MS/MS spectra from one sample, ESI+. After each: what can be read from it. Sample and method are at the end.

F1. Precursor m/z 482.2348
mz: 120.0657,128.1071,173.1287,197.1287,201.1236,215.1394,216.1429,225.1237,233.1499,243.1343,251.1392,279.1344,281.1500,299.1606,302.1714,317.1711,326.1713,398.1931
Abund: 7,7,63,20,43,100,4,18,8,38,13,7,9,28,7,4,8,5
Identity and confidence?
Best ion formula, uncertain: C19H36N3O11+. RT = 0.8 min.
Assigned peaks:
- 128.1071: C7H14NO+
- 173.1287: C8H17N2O2+
- 197.1287: C10H17N2O2+
- 201.1236: C9H17N2O3+
- 215.1394: C10H19N2O3+
- 225.1237: C11H17N2O3+
- 233.1499: C10H21N2O4+
- 243.1343: C11H19N2O4+
- 251.1392: C13H19N2O3+
- 299.1606: C14H23N2O5+
- 302.1714: C13H24N3O5+
- 317.1711: C14H25N2O6+
- 398.1931: C18H28N3O7+ (loss of CH8O4)

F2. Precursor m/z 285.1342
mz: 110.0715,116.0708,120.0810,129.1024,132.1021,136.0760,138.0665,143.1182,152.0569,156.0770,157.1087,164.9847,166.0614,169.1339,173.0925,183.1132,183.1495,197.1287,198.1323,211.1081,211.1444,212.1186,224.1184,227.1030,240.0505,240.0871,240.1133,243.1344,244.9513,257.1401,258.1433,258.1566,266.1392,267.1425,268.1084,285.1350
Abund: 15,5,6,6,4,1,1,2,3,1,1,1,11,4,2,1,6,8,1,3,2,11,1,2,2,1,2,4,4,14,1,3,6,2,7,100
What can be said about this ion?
[M+H]+ of C15H16N4O2; a weak lead is CYCLO(-HIS-PHE), O=C1NC(Cc2cnc[nH]2)C(=O)NC1Cc1ccccc1 or something close to it. Class: Carboxylic acids and derivatives. RT = 0.8 min.
Ranked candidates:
- CYCLO(-HIS-PHE), O=C1NC(Cc2cnc[nH]2)C(=O)NC1Cc1ccccc1 as [M+H]+ (0.60)
- Phe-his, NC(Cc1ccccc1)C(=O)NC(Cc1cnc[nH]1)C(=O)O as [M+H-H2O]+ (0.07)
- not listed (0.33)
Assigned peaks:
- 110.0715: C5H8N3+
- 116.0708: C5H10NO2+
- 136.0760: C8H10NO+
- 138.0665: C6H8N3O+
- 156.0770: C6H10N3O2+
- 166.0614: C7H8N3O2+
- 212.1186: C13H14N3+ (loss of C2H3NO2)
- 224.1184: C14H14N3+ (loss of CH3NO2)
- 240.1133: C14H14N3O+ (loss of CH3NO)
- 257.1401: C14H17N4O+ (loss of CO)
- 268.1084: C15H14N3O2+ (loss of NH3)
- 285.1350: C15H17N4O2+ (precursor)

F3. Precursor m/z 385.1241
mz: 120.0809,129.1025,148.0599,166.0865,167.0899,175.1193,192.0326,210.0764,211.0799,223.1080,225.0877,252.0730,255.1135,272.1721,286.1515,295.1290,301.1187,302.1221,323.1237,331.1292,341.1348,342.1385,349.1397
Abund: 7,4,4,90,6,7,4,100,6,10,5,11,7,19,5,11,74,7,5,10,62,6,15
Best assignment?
Precursor loses CO2 to 341.1348. RT = 0.8 min

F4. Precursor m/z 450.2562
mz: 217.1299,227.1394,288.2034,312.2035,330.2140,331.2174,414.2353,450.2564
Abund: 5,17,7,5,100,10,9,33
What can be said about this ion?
Not annotated. RT = 0.8 min

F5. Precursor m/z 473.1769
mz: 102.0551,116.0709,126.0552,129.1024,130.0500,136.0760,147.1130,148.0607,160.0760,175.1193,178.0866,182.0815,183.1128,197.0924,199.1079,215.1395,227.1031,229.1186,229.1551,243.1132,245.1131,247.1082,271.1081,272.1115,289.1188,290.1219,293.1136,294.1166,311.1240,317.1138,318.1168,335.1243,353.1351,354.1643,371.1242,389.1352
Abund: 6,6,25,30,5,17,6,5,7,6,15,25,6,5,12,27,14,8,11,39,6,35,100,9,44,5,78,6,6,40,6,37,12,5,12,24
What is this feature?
Ion C20H29N2O11+, likely [M+H]+ of C20H28N2O11; structure open. RT = 0.8 min.
Assigned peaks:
- 102.0551: C4H8NO2+
- 116.0709: C5H10NO2+
- 126.0552: C6H8NO2+
- 130.0500: C5H8NO3+
- 136.0760: C8H10NO+
- 147.1130: C6H15N2O2+
- 148.0607: C5H10NO4+
- 160.0760: C10H10NO+
- 178.0866: C10H12NO2+
- 182.0815: C9H12NO3+
- 183.1128: C9H15N2O2+
- 197.0924: C9H13N2O3+
- 199.1079: C9H15N2O3+
- 215.1395: C10H19N2O3+
- 227.1031: C10H15N2O4+
- 229.1186: C10H17N2O4+
- 229.1551: C11H21N2O3+
- 243.1132: C14H15N2O2+
- 245.1131: C10H17N2O5+
- 247.1082: C13H15N2O3+
- 289.1188: C15H17N2O4+
- 293.1136: C14H17N2O5+
- 311.1240: C14H19N2O6+
- 335.1243: C16H19N2O6+
- 353.1351: C16H21N2O7+
- 371.1242: C19H19N2O6+
- 389.1352: C19H21N2O7+ (loss of CH8O4)

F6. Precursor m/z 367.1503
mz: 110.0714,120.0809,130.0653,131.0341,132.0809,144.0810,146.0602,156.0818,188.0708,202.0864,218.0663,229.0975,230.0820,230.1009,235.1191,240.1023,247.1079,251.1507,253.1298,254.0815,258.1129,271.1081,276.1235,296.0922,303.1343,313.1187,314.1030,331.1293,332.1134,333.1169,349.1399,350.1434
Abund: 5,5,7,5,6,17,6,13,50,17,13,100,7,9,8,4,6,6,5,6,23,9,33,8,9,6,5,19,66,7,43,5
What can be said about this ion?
Likely 1-beta-D-Glucopyranosyl-L-tryptophan, NC(Cc1cn(C2OC(CO)C(O)C(O)C2O)c2ccccc12)C(=O)O or a close isomer (C17H22N2O7, [M+H]+). RT = 0.8 min.
Ranked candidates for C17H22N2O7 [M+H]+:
- Tryptophan 2-C-mannoside, NC(Cc1c(C2OC(CO)C(O)C(O)C2O)[nH]c2ccccc12)C(=O)O (0.30)
- 1-beta-D-Glucopyranosyl-L-tryptophan, NC(Cc1cn(C2OC(CO)C(O)C(O)C2O)c2ccccc12)C(=O)O (0.22)
- O=C(O)C1Cc2c([nH]c3ccccc23)C(C(O)C(O)C(O)C(O)CO)N1 (0.03)
- not listed (0.45)
Assigned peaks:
- 130.0653: C9H8N+
- 131.0341: C5H7O4+
- 132.0809: C9H10N+
- 144.0810: C10H10N+
- 146.0602: C9H8NO+
- 156.0818: C11H10N+
- 188.0708: C11H10NO2+
- 202.0864: C12H12NO2+
- 218.0663: C8H12NO6+
- 229.0975: C13H13N2O2+
- 230.0820: C13H12NO3+
- 240.1023: C15H14NO2+
- 247.1079: C13H15N2O3+
- 254.0815: C15H12NO3+
- 258.1129: C15H16NO3+
- 271.1081: C15H15N2O3+ (loss of C2H8O4)
- 276.1235: C15H18NO4+ (loss of C2H5NO3)
- 296.0922: C17H14NO4+ (loss of H9NO3)
- 303.1343: C16H19N2O4+ (loss of CH2O2 + H2O)
- 313.1187: C17H17N2O4+ (loss of 3 H2O)
- 314.1030: C17H16NO5+ (loss of 2 H2O + NH3)
- 331.1293: C17H19N2O5+ (loss of 2 H2O)
- 332.1134: C17H18NO6+ (loss of H2O + NH3)
- 349.1399: C17H21N2O6+ (loss of H2O)

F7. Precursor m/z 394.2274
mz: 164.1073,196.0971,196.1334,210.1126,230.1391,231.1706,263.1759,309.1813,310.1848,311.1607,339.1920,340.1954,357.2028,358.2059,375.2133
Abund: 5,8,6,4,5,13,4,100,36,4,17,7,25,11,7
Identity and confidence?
Ion C17H33N2O8+, likely [M+H]+ of C17H32N2O8; structure open. The selected precursor is its M+1 isotope peak. RT = 0.9 min

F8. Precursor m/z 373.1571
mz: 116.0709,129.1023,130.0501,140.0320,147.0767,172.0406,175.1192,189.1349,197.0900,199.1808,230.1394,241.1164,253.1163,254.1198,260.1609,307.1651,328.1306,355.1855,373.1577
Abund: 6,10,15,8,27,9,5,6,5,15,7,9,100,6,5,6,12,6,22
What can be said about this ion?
Ion C14H26N2NaO8+, likely [M+Na]+ of C14H26N2O8; structure open. Another ion of the same compound would help confirm this. RT = 0.9 min.
Assigned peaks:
- 116.0709: C5H10NO2+
- 130.0501: C5H8NO3+
- 140.0320: C4H7NNaO3+
- 147.0767: C5H11N2O3+
- 197.0900: C7H14N2NaO3+
- 199.1808: C11H23N2O+
- 230.1394: C11H20NO4+
- 241.1164: C9H18N2NaO4+
- 253.1163: C10H18N2NaO4+
- 373.1577: C14H26N2NaO8+ (precursor)

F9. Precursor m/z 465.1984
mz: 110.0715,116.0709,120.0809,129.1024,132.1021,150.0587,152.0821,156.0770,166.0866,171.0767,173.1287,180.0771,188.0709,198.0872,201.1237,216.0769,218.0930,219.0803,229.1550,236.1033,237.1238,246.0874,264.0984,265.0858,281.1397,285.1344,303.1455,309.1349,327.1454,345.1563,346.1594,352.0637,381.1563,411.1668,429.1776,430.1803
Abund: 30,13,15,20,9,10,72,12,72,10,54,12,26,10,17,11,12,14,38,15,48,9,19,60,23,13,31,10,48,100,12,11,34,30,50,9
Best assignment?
Ranked ion formulas (unconfirmed): C21H29N4O8+ (score 0.38, explains 94%). Precursor loses 2 H2O to 429.1776, 3 H2O to 411.1668, C6H10O5 to 303.1455, C6H12O6 to 285.1344. Small ions: 173.1287 C8H17N2O2+, 171.0767 C7H11N2O3+, 166.0866 C9H12NO2+, 156.0770 C6H10N3O2+, 152.0821 C7H10N3O+, 132.1021 C6H14NO2+, 116.0709 C5H10NO2+, 110.0715 C5H8N3+. Often a marker: 110.0715 (histidine immonium); isomers are possible. RT = 0.9 min

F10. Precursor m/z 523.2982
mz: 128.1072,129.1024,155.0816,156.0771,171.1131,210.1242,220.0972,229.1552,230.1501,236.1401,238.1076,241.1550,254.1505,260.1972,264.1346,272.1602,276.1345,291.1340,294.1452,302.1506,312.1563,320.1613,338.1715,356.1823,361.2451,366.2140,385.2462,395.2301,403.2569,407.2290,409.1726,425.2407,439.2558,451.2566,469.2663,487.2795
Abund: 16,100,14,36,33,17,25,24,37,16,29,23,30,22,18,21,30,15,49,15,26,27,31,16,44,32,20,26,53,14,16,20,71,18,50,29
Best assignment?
Best ion formula, uncertain: C22H43N4O10+. RT = 0.9 min.
Assigned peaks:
- 128.1072: C7H14NO+
- 155.0816: C7H11N2O2+
- 156.0771: C6H10N3O2+
- 171.1131: C8H15N2O2+
- 210.1242: C10H16N3O2+
- 220.0972: C12H14NO3+
- 229.1552: C11H21N2O3+
- 230.1501: C10H20N3O3+
- 236.1401: C12H18N3O2+
- 238.1076: C12H16NO4+
- 241.1550: C12H21N2O3+
- 254.1505: C12H20N3O3+
- 260.1972: C12H26N3O3+
- 264.1346: C13H18N3O3+
- 272.1602: C12H22N3O4+
- 276.1345: C14H18N3O3+
- 312.1563: C16H24O6+•
- 356.1823: C18H28O7+•
- 361.2451: C16H33N4O5+
- 366.2140: C16H32NO8+
- 395.2301: C19H31N4O5+
- 425.2407: C20H33N4O6+ (loss of C2H10O4)
- 451.2566: C22H35N4O6+ (loss of H8O4)
- 469.2663: C22H37N4O7+ (loss of 3 H2O)

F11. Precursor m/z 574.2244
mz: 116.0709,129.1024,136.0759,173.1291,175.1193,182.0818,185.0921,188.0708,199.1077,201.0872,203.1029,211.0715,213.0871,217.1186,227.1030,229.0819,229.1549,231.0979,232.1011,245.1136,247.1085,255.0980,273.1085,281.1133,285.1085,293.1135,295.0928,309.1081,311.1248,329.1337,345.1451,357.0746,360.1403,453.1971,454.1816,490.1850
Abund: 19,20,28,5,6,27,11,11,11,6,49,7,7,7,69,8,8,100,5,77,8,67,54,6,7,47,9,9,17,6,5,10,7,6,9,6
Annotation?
Ranked ion formulas (unconfirmed): C24H36N3O13+ (score 0.26, explains 97%). Small ions: 173.1291 C8H17N2O2+, 136.0759 C8H10NO+, 116.0709 C5H10NO2+. Often a marker: 136.0759 (tyrosine immonium); isomers are possible. RT = 1.0 min

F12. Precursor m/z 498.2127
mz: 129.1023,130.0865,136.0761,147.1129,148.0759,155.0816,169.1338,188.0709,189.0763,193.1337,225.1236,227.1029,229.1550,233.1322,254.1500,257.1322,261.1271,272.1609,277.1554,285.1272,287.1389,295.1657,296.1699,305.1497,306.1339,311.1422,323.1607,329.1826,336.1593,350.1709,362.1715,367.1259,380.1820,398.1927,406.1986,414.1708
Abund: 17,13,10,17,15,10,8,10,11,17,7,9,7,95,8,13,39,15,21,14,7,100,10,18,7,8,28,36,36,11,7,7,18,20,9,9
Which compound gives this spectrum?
Best ion formula, uncertain: C19H36N3O10S+. RT = 1.0 min.
Assigned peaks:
- 130.0865: C6H12NO2+
- 136.0761: C8H10NO+
- 147.1129: C6H15N2O2+
- 148.0759: C9H10NO+
- 155.0816: C7H11N2O2+
- 169.1338: C9H17N2O+
- 188.0709: C11H10NO2+
- 189.0763: C8H13O5+
- 193.1337: C11H17N2O+
- 225.1236: C11H17N2O3+
- 227.1029: C10H15N2O4+
- 229.1550: C11H21N2O3+
- 254.1500: C12H20N3O3+
- 257.1322: C12H21N2O2S+
- 272.1609: C12H22N3O4+
- 285.1272: C13H21N2O3S+
- 287.1389: C16H19N2O3+
- 295.1657: C15H23N2O4+
- 305.1497: C16H21N2O4+
- 306.1339: C16H20NO5+
- 323.1607: C16H23N2O5+
- 329.1826: C16H27NO6+•
- 336.1593: C13H26N3O5S+
- 350.1709: C17H24N3O5+
- 362.1715: C18H24N3O5+
- 380.1820: C18H26N3O6+
- 398.1927: C18H28N3O7+
- 414.1708: C18H28N3O6S+ (loss of CH8O4)

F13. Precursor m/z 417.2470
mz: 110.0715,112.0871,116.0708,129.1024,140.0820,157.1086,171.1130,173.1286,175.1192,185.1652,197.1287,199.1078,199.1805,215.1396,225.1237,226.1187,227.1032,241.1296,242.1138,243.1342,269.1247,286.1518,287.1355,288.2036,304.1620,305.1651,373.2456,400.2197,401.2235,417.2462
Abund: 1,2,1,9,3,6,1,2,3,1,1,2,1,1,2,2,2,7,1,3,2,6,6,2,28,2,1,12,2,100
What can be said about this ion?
Ion C17H33N6O6+, likely [M+H]+ of C17H32N6O6; structure open. RT = 1.0 min.
Assigned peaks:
- 110.0715: C5H8N3+
- 112.0871: C5H10N3+
- 116.0708: C5H10NO2+
- 140.0820: C6H10N3O+
- 157.1086: C6H13N4O+
- 171.1130: C8H15N2O2+
- 173.1286: C8H17N2O2+
- 175.1192: C6H15N4O2+
- 185.1652: C10H21N2O+
- 197.1287: C10H17N2O2+
- 199.1078: C9H15N2O3+
- 199.1805: C11H23N2O+
- 215.1396: C10H19N2O3+
- 225.1237: C11H17N2O3+
- 226.1187: C10H16N3O3+
- 241.1296: C10H17N4O3+
- 242.1138: C10H16N3O4+
- 243.1342: C11H19N2O4+
- 269.1247: C11H17N4O4+
- 286.1518: C11H20N5O4+
- 287.1355: C11H19N4O5+
- 288.2036: C12H26N5O3+
- 304.1620: C11H22N5O5+
- 400.2197: C17H30N5O6+ (loss of NH3)
- 417.2462: C17H33N6O6+ (precursor)

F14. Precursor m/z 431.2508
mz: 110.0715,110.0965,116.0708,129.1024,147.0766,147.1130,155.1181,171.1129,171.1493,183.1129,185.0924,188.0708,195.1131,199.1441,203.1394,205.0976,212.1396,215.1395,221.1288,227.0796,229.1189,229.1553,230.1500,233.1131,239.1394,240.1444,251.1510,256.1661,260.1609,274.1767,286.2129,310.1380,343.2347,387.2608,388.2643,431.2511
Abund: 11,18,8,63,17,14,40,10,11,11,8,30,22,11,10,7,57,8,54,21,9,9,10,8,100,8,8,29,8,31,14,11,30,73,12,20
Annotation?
Ion C19H35N4O7+, likely [M+H]+ of C19H34N4O7; structure open. RT = 1.0 min.
Assigned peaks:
- 110.0715: C5H8N3+
- 110.0965: C7H12N+
- 116.0708: C5H10NO2+
- 147.0766: C5H11N2O3+
- 147.1130: C6H15N2O2+
- 155.1181: C8H15N2O+
- 171.1129: C8H15N2O2+
- 171.1493: C9H19N2O+
- 183.1129: C9H15N2O2+
- 185.0924: C8H13N2O3+
- 188.0708: C11H10NO2+
- 195.1131: C10H15N2O2+
- 199.1441: C10H19N2O2+
- 203.1394: C9H19N2O3+
- 205.0976: C11H13N2O2+
- 212.1396: C10H18N3O2+
- 215.1395: C10H19N2O3+
- 221.1288: C12H17N2O2+
- 227.0796: C10H13NO5+•
- 229.1189: C10H17N2O4+
- 229.1553: C11H21N2O3+
- 230.1500: C10H20N3O3+
- 233.1131: C9H17N2O5+
- 239.1394: C12H19N2O3+
- 251.1510: C12H19N4O2+
- 256.1661: C12H22N3O3+
- 260.1609: C11H22N3O4+
- 274.1767: C12H24N3O4+
- 286.2129: C14H28N3O3+
- 343.2347: C16H31N4O4+ (loss of C3H4O3)
- 387.2608: C18H35N4O5+ (loss of CO2)
- 431.2511: C19H35N4O7+ (precursor)

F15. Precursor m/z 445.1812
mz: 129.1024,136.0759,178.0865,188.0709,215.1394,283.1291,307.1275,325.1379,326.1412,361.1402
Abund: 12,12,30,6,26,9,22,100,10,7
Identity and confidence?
Ion C19H29N2O10+, likely [M+H]+ of C19H28N2O10; structure open. A better scan would help confirm this. RT = 1.1 min.
Assigned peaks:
- 136.0759: C8H10NO+
- 178.0865: C10H12NO2+
- 188.0709: C11H10NO2+
- 215.1394: C10H19N2O3+
- 283.1291: C13H19N2O5+
- 361.1402: C18H21N2O6+ (loss of CH8O4)

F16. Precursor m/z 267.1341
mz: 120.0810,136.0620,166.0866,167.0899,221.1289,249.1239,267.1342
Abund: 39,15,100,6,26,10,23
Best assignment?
Likely H-Thr-Phe-OH, CC(O)C(N)C(=O)NC(Cc1ccccc1)C(=O)O or a close isomer (C13H18N2O4, [M+H]+). RT = 1.1 min.
Ranked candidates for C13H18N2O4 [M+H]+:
- H-Thr-Phe-OH, CC(O)C(N)C(=O)NC(Cc1ccccc1)C(=O)O (0.84)
- not listed (0.16)
Assigned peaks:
- 166.0866: C9H12NO2+
- 221.1289: C12H17N2O2+ (loss of CH2O2)
- 249.1239: C13H17N2O3+ (loss of H2O)
- 267.1342: C13H19N2O4+ (precursor)

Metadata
Sample origin: Mitsuaria sp. PDC51
Mass spectrometer: Q Exactive
Medium: R2A
Material: culture supernatant
Extract: methanol-water (1:1)
Strain: Mitsuaria sp. PDC51
Method: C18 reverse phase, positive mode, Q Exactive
Title: Populus trees 153 microbial isolates
